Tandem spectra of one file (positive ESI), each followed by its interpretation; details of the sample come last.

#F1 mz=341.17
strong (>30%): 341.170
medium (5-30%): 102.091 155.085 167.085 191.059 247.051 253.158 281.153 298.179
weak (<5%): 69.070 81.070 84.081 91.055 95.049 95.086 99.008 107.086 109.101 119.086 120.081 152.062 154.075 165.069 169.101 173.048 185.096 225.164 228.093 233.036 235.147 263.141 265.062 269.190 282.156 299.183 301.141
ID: Fragments with one fitting formula: 169.101 C13H13+, 155.085 C12H11+, 120.081 C8H10N+, 119.086 C9H11+, 109.101 C8H13+, 107.086 C8H11+, 102.091 C5H12NO+, 99.008 C4H3O3+, 95.086 C7H11+, 95.049 C6H7O+, 91.055 C7H7+. It comes off at 35.4 min.

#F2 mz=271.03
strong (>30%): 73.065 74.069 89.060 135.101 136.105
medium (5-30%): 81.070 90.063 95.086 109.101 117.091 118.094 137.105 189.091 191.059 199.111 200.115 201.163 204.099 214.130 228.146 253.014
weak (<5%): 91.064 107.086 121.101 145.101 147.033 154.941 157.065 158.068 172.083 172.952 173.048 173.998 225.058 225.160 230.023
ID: No annotation. It comes off at 35.4 min.

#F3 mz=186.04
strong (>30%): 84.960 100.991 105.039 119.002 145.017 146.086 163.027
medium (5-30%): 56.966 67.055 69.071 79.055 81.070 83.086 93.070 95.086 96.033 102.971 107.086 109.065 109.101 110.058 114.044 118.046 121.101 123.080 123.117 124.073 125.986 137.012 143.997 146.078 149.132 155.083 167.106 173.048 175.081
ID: No confident match or formula. It comes off at 35.4 min.

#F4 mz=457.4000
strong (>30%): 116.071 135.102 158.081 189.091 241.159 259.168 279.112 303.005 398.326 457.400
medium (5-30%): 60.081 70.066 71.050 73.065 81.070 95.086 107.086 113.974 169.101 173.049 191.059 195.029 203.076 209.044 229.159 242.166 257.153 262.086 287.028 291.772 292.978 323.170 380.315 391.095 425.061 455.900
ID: Fragments with one fitting formula: 169.101 C13H13+, 158.081 C7H12NO3+, 135.102 C6H15O3+, 116.071 C5H10NO2+, 107.086 C8H11+, 95.086 C7H11+. It comes off at 35.4 min.

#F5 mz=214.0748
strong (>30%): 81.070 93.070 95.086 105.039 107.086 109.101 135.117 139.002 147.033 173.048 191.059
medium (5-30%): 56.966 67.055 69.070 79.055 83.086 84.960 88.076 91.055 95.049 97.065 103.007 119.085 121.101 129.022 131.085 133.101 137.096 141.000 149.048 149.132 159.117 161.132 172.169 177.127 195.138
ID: Fragments with one fitting formula: 137.096 C9H13O+, 135.117 C10H15+, 109.101 C8H13+, 107.086 C8H11+, 97.065 C6H9O+, 95.086 C7H11+, 95.049 C6H7O+, 93.070 C7H9+, 91.055 C7H7+, 88.076 C4H10NO+. It comes off at 35.4 min.

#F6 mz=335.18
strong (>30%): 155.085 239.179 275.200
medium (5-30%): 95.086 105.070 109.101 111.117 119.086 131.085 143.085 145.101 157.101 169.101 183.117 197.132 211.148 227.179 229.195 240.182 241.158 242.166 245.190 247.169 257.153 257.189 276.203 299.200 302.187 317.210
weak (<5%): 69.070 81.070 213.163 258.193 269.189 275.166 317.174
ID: Probably not a sample metabolite as such: calcium adduct ion, CaC14H32N2O2Cl+. (p = 0.56). It comes off at 35.4 min.

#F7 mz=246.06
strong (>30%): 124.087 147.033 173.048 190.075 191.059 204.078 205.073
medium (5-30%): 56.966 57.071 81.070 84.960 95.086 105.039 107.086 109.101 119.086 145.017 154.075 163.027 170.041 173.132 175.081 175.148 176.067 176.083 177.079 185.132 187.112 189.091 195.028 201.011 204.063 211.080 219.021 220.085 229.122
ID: Fragments with one fitting formula: 119.086 C9H11+. It comes off at 35.4 min.

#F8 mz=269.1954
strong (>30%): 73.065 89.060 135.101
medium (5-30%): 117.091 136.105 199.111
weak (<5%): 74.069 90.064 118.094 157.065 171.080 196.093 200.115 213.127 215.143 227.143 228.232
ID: Possibly a dimer of the ion at 135.101. Fragments with one fitting formula: 135.101 C6H15O3+. It comes off at 35.4 min.

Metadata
Sample origin: Aspergillus wentii
Acquired on: Q Exactive
Dataset: FAC-MS A terreus
Tags: FAC-MS
MassIVE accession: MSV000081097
